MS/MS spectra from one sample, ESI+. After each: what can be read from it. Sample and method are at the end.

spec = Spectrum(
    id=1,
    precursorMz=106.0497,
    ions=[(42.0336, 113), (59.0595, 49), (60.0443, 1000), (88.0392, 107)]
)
[M+H]+ of C3H7NO3, probably SERINE, NC(CO)C(=O)O. (p = 0.72). tR 10.8 min. Energy setting: 50.
Peaks: 42.0336 = C2H4N+ (CH2O2 + H2O lost); 60.0443 = C2H6NO+ (CH2O2 lost); 88.0392 = C3H6NO2+ (H2O lost)
Structure candidates for C3H7NO3 [M+H]+, most likely first: SERINE, NC(CO)C(=O)O (72%); something else (28%)

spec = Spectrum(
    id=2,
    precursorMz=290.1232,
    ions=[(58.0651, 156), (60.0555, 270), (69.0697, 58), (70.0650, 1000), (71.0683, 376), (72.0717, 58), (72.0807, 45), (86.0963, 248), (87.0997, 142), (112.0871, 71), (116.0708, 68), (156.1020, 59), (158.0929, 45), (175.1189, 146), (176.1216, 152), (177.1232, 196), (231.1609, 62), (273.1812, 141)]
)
Likely formula C12H19NO7 ([M+H]+, ion C12H20NO7+). The spectrum may be mixed. tR 10.8 min. Energy setting: 50.

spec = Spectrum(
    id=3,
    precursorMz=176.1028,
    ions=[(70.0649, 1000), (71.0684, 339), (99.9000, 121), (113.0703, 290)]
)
Likely formula C6H13N3O3 ([M+H]+, ion C6H14N3O3+). (p = 0.84). tR 10.8 min. Energy setting: 50.
Peaks: 70.0649 = C4H8N+; 113.0703 = C5H9N2O+ (CH5NO2 lost)
Structure candidates for C6H13N3O3 [M+H]+, most likely first: Citrulline, NC(=O)NCCCC(N)C(=O)O (15%); something else (85%)

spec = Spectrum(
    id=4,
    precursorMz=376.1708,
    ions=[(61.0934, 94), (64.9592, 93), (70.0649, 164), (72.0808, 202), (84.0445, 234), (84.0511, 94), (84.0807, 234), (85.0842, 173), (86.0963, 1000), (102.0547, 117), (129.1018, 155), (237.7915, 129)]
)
Tentatively Asp-Leu-Glu, CC(C)CC(NC(=O)C(N)CC(=O)O)C(=O)NC(CCC(=O)O)C(=O)O or a related isomer (C15H25N3O8, [M+H]+). (p = 0.52). tR 10.9 min. Energy setting: 50.
Peaks: 70.0649 = C4H8N+; 72.0808 = C4H10N+; 84.0445 = C4H6NO+; 84.0807 = C5H10N+; 86.0963 = C5H12N+; 102.0547 = C4H8NO2+; 129.1018 = C6H13N2O+

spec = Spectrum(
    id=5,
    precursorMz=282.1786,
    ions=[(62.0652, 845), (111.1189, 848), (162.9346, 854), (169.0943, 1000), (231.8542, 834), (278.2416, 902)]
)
The ion is C12H25N3NaO3+. A better scan would help confirm this. Much of the strong signal is not assigned to this ion. tR 10.9 min. Energy setting: 50.

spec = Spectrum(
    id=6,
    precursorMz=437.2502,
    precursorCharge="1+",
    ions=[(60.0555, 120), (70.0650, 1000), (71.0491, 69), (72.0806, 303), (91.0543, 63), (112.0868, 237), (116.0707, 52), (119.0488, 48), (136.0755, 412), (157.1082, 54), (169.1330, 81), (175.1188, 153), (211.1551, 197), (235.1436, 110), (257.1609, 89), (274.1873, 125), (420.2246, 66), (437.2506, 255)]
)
Tentatively Tyr-Val-Arg, CC(C)C(NC(=O)C(N)Cc1ccc(O)cc1)C(=O)NC(CCCN=C(N)N)C(=O)O or a related isomer (C20H32N6O5, [M+H]+). Class: Polypeptides. (p = 0.51). tR 10.9 min. Energy setting: 50.
Peaks: 70.0650 = C4H8N+; 71.0491 = C4H7O+; 72.0806 = C4H10N+; 91.0543 = C7H7+; 112.0868 = C5H10N3+; 116.0707 = C5H10NO2+; 119.0488 = C8H7O+; 136.0755 = C8H10NO+; 157.1082 = C6H13N4O+; 169.1330 = C9H17N2O+; 175.1188 = C6H15N4O2+; 211.1551 = C10H19N4O+; 235.1436 = C13H19N2O2+; 257.1609 = C11H21N4O3+; 274.1873 = C11H24N5O3+; 420.2246 = C20H30N5O5+ (NH3 lost); 437.2506 = precursor
Structure candidates for C20H32N6O5 [M+H]+, most likely first: Tyr-Val-Arg, CC(C)C(NC(=O)C(N)Cc1ccc(O)cc1)C(=O)NC(CCCN=C(N)N)C(=O)O (24%); something else (76%)

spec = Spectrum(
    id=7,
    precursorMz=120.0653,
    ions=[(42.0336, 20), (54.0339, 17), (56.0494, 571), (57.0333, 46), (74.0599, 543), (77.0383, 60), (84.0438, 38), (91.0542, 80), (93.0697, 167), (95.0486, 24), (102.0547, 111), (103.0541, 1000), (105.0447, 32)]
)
The ion is C4H10NO3+. (p = 1.00). tR 10.9 min. Energy setting: 50.
Peaks: 56.0494 = C3H6N+ (CH2O2 + H2O lost); 57.0333 = C3H5O+ (CH5NO2 lost); 74.0599 = C3H8NO+ (CH2O2 lost); 102.0547 = C4H8NO2+ (H2O lost)

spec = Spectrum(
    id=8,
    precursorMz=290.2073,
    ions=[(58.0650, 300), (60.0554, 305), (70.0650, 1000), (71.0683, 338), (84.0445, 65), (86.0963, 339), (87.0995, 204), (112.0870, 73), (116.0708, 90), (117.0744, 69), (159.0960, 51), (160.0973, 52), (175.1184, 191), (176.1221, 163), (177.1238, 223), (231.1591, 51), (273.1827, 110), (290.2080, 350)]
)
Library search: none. No confident formula. Small ions: 116.0708 C5H10NO2+, 112.0870 C5H10N3+, 86.0963 C5H12N+, 84.0445 C4H6NO+, 70.0650 C4H8N+, 58.0650 C3H8N+. Often a marker: 86.0963 (leucine or isoleucine immonium), 70.0650 (proline immonium); isomers are possible. The spectrum may be mixed. tR 10.9 min. Energy setting: 50.

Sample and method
Organism or sample type: Escherichia coli
MS platform: Thermo Orbitrap Exploris 240
Time: 2 h
Strain: clinical isolate
Material: culture supernatant
Dose: 4x MIC
Title: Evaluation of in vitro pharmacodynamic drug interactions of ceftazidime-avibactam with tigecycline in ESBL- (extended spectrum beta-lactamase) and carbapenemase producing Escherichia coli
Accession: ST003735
